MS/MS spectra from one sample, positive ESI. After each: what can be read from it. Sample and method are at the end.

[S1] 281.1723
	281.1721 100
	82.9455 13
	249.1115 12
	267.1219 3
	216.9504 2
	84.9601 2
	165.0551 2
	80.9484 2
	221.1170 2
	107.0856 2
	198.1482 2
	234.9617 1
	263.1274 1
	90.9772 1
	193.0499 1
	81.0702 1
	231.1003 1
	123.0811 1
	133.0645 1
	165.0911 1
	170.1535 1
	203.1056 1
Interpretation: Fragments with one fitting formula: 81.0702 C6H9+. No confident formula. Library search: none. Observed at 378 s.

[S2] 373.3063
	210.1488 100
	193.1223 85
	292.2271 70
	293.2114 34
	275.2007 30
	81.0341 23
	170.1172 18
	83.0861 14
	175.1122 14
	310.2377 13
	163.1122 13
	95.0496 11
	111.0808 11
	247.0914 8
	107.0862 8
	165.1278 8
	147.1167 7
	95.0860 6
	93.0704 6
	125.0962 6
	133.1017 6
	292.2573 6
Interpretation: Fragments with one fitting formula: 165.1278 C11H17O+, 163.1122 C11H15O+, 147.1167 C11H15+, 133.1017 C10H13+, 125.0962 C8H13O+, 111.0808 C7H11O+, 107.0862 C8H11+, 95.0860 C7H11+, 95.0496 C6H7O+, 93.0704 C7H9+, 83.0861 C6H11+, 81.0341 C5H5O+. Tentative formulas, best first: C20H41N2O4+ 0.30. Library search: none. Observed at 419 s.

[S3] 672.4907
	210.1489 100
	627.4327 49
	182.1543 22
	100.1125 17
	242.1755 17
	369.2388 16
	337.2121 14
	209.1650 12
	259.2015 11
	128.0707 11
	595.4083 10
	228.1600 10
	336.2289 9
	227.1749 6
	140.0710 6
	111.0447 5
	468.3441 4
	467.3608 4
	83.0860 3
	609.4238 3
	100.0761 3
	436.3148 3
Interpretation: Fragments with one fitting formula: 140.0710 C7H10NO2+, 128.0707 C6H10NO2+, 100.1125 C6H14N+. No confident formula. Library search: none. Observed at 400 s.

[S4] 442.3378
	117.0912 100 C6H13O2+
	175.1329 41 C9H19O3+
	425.3105 18 C21H45O8+ (NH3 lost)
	233.1749 15 C12H25O4+
	115.0754 11 C6H11O2+
	251.1852 4 C12H27O5+ (C9H21NO3 lost)
	80.9485 4
	101.0965 3
	99.0810 3
	97.0651 3
	291.2168 2
	81.0704 2
	80.0280 2
	197.2134 2
Interpretation: [M+NH4]+ of C21H44O8, probably PPG (7), CC(O)COC(C)COC(C)COC(C)COC(C)COC(C)COC(C)CO. Likely class: Organooxygen compounds. (p = 0.76). Observed at 417 s.
Candidates for C21H44O8 [M+NH4]+, with the chance of each: PPG (7), CC(O)COC(C)COC(C)COC(C)COC(C)COC(C)COC(C)CO (0.76) | CC(O)COCC(C)OCC(C)OCC(C)OCC(C)OCC(C)OCC(C)O (0.04) | other (0.20)

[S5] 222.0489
	222.0488 100 C8H17BrNO+ (precursor)
	97.1017 45 C7H13+ (CH4BrNO lost)
	83.0861 27 C6H11+ (C2H6BrNO lost)
	125.0963 22
	142.1227 10 C8H16NO+ (HBr lost)
	107.0859 7 C8H11+ (H6BrNO lost)
	86.0606 6 C4H8NO+ (C4H9Br lost)
	100.1126 6 C6H14N+ (C2H3BrO lost)
	100.0761 5 C5H10NO+ (C3H7Br lost)
	81.0704 4 C6H9+ (C2H8BrNO lost)
	79.0546 2 C6H7+ (C2H10BrNO lost)
	88.0761 2
	83.0497 2
	124.1123 1
	81.0340 1
	145.1018 1
	143.1072 1
	91.0551 1
	187.1124 1
	95.0495 1
	90.9770 1
	91.9807 1
Interpretation: Tentatively 8-bromooctanamide, NC(=O)CCCCCCCBr (C8H16BrNO, [M+H]+). Likely class: Fatty Acyls. (p = 0.51). Observed at 412 s.
Candidates for C8H16BrNO [M+H]+, with the chance of each: 8-bromooctanamide, NC(=O)CCCCCCCBr (0.51) | other (0.49)

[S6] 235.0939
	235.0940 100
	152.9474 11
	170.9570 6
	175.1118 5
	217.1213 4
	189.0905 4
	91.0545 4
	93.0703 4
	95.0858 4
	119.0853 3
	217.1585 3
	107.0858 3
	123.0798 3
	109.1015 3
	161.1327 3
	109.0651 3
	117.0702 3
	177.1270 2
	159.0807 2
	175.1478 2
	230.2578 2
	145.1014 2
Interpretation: Ion formula C11H16NaO4+; adduct and structure open. This ion alone may not settle the call. Observed at 395 s.

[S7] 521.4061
	521.4061 100 C29H53N4O4+ (precursor)
	168.1747 36 C11H22N+
	100.1125 18 C6H14N+
	503.3961 15 C29H51N4O3+ (H2O lost)
	209.1649 14 C12H21N2O+
	210.1487 14 C12H20NO2+
	394.3425 8 C23H44N3O2+ (C6H9NO2 lost)
	294.2541 8 C17H32N3O+
	453.3451 6 C24H45N4O4+ (C5H8 lost)
	182.1543 5 C11H20NO+
	336.2281 5 C18H30N3O3+ (C11H23NO lost)
	277.2279 4 C17H29N2O+
	98.0969 3 C6H12N+
	278.2121 3 C17H28NO2+
	337.2468 3
	295.2387 2 C17H31N2O2+
	128.0707 2 C6H10NO2+
	404.2904 2 C23H38N3O3+ (C6H15NO lost)
	226.1923 2 C12H24N3O+
	435.3304 2
	83.0860 2 C6H11+
	166.1590 2 C11H20N+
Interpretation: Likely formula C29H52N4O4 ([M+H]+, ion C29H53N4O4+). (p = 0.87). Observed at 423 s.

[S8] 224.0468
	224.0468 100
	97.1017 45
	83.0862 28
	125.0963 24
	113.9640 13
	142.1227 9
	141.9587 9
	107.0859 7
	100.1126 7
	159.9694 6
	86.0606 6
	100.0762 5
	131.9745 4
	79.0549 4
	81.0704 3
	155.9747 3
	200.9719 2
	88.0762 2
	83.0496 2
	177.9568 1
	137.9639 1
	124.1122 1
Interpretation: Fragments with one fitting formula: 107.0859 C8H11+, 86.0606 C4H8NO+, 81.0704 C6H9+, 79.0549 C6H7+. No confident formula. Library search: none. Observed at 414 s.

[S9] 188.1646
	171.1380 100 C10H19O2+ (NH3 lost)
	127.1119 47 C8H15O+ (C2H7NO lost)
	188.1647 33 C10H22NO2+ (precursor)
	170.1541 28 C10H20NO+ (H2O lost)
	109.1015 27 C8H13+ (C2H9NO2 lost)
	111.0808 4 C7H11O+ (C3H11NO lost)
	146.0596 3
	83.0862 3
	128.0707 3
	84.0451 2
	124.0147 2
	142.0680 2
	125.0963 2
	121.8972 1
	130.0298 1
	78.9748 1
Interpretation: Tentatively NAE 8:0, CCCCCCCC(=O)NCCO (C10H21NO2, [M+H]+). (p = 0.55). Observed at 384 s.
Candidates for C10H21NO2 [M+H]+, with the chance of each: NAE 8:0, CCCCCCCC(=O)NCCO (0.55) | 2-aminoethyl octanoate, CCCCCCCC(=O)OCCN (in silico) (0.03) | other (0.42)

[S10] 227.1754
	100.1125 100 C6H14N+ (C6H9NO2 lost)
	90.9772 87
	227.1754 47 C12H23N2O2+ (precursor)
	209.1651 31 C12H21N2O+ (H2O lost)
	158.9644 8
	185.1731 5
	83.0862 5 C6H11+ (C6H12N2O2 lost)
	163.0027 4
	84.9600 3
	123.0804 3
	121.1011 3
	109.1013 3
	107.0858 3
	150.1358 2
	191.1068 2
	95.0862 2
	86.0969 2
	149.0966 2
	169.0870 2
	144.9918 2
	117.1392 2
	163.1116 2
Interpretation: Tentative composition C12H23N2O2+. The call may need more than this one scan. (p = 0.64). Observed at 406 s.

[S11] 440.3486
	377.2799 100 C22H37N2O3+ (C2H9NO lost)
	395.2904 71 C22H39N2O4+ (C2H7N lost)
	128.1072 44 C7H14NO+
	359.2697 17 C22H35N2O2+ (C2H11NO2 lost)
	250.2169 15 C16H28NO+ (C8H18N2O3 lost)
	233.1901 9 C16H25O+
	268.2269 8 C16H30NO2+ (C8H16N2O2 lost)
	163.1119 7 C11H15O+
	232.2059 5 C16H26N+
	107.0860 3
	341.2586 3
	215.1797 3
	80.9485 3
	121.1016 2
	93.0704 2
	149.0962 2
	110.0968 2
	145.1015 2
	95.0497 2
	249.2323 2
	237.1591 2
	131.0856 1
Interpretation: Tentative composition C24H46N3O4+. (p = 0.60). Observed at 387 s.

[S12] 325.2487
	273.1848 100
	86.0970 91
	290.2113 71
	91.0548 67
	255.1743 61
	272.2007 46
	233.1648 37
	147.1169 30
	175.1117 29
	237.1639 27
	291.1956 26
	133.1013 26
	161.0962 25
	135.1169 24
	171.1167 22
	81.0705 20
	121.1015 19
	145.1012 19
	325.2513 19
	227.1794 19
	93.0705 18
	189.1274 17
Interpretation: Losses from the precursor: H2O + NH3 to 290.2113. Tentative formulas, best first: C18H33N2O3+ 0.83. If right, neutral C18H32N2O3, [M+H]+. If C18H33N2O3+: assigned ions: 290.2113 C18H28NO2+, 272.2007 C18H26NO+, 227.1794 C17H23+, 175.1117 C12H15O+, 171.1167 C13H15+, 161.0962 C11H13O+, 147.1169 C11H15+, 145.1012 C11H13+, 135.1169 C10H15+, 133.1013 C10H13+, 121.1015 C9H13+, 93.0705 C7H9+, 91.0548 C7H7+, 86.0970 C5H12N+, 81.0705 C6H9+. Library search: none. Observed at 412 s.

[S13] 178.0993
	178.0993 100 C8H17ClNO+ (precursor)
	97.1016 69 C7H13+ (CH4ClNO lost)
	83.0861 46 C6H11+ (C2H6ClNO lost)
	125.0962 32
	100.1125 11 C6H14N+ (C2H3ClO lost)
	107.0859 10
	86.0606 10 C4H8NO+ (C4H9Cl lost)
	142.1227 9 C8H16NO+ (HCl lost)
	100.0761 8 C5H10NO+ (C3H7Cl lost)
	81.0705 5 C6H9+ (C2H8ClNO lost)
	79.0549 5 C6H7+ (C2H10ClNO lost)
	83.0497 2
	124.1121 2
	84.0814 2
	88.0761 2
	98.0969 1
	119.0497 1
Interpretation: Tentatively 8-chlorooctanamide, NC(=O)CCCCCCCCl (C8H16ClNO, [M+H]+). Likely class: Fatty Acyls. (p = 0.64). Observed at 389 s.
Candidates for C8H16ClNO [M+H]+, with the chance of each: 8-chlorooctanamide, NC(=O)CCCCCCCCl (0.64) | other (0.36)

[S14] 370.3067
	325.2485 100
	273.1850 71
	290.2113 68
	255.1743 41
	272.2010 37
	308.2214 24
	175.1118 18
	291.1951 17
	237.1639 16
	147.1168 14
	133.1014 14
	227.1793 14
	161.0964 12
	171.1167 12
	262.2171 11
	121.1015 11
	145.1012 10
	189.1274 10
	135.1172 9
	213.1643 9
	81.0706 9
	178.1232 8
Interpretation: Losses from the precursor: C2H7N to 325.2485. Fragments with one fitting formula: 147.1168 C11H15+, 145.1012 C11H13+, 135.1172 C10H15+, 133.1014 C10H13+, 121.1015 C9H13+, 81.0706 C6H9+. No confident formula. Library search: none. Observed at 411 s.

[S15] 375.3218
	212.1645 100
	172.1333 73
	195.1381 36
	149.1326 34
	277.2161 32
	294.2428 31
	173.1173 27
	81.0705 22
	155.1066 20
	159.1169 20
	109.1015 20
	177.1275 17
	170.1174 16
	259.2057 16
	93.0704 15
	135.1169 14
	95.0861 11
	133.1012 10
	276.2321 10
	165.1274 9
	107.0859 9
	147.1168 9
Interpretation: Tentative formulas, best first: C20H43N2O4+ 0.56. If C20H43N2O4+: fragment formulas: 294.2428 C18H32NO2+, 276.2321 C18H30NO+, 195.1381 C12H19O2+, 177.1275 C12H17O+, 173.1173 C9H17O3+, 172.1333 C9H18NO2+, 170.1174 C9H16NO2+, 165.1274 C11H17O+, 159.1169 C12H15+, 155.1066 C9H15O2+, 149.1326 C11H17+, 147.1168 C11H15+, 135.1169 C10H15+, 133.1012 C10H13+, 109.1015 C8H13+, 107.0859 C8H11+, 95.0861 C7H11+, 93.0704 C7H9+, 81.0705 C6H9+. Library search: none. Observed at 389 s.

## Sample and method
Source given for the study: environmental samples
MS platform: Q Exactive
Preparation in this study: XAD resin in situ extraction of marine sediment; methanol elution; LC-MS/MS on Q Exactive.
Extract: XAD resin in situ extraction
Material: marine sediment
Title: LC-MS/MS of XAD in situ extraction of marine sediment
